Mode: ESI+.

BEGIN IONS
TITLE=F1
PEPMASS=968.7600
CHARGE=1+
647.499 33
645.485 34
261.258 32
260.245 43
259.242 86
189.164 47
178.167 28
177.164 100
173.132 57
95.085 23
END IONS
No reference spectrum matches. No formula scored well. Elutes at 1668 s.

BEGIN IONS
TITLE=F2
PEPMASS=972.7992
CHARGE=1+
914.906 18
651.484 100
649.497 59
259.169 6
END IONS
Best ion formula, uncertain: C63H106NO6+. (p = 0.57). Elutes at 1789 s.
Peak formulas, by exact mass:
259.169 = C17H23O2+

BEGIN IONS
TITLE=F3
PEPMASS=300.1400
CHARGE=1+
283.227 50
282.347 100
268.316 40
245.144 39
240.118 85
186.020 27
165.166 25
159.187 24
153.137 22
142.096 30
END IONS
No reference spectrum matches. No formula scored well. Precursor loses C2H4O2 to 240.118. Elutes at 1643 s.

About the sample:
Species: Homo sapiens
Mass spectrometer: LTQ Velos ETD
Clinical group: reference population (no known metabolic disease)
Method: lipidomics LC-MS/MS positive mode
Material: cerebrospinal fluid
Data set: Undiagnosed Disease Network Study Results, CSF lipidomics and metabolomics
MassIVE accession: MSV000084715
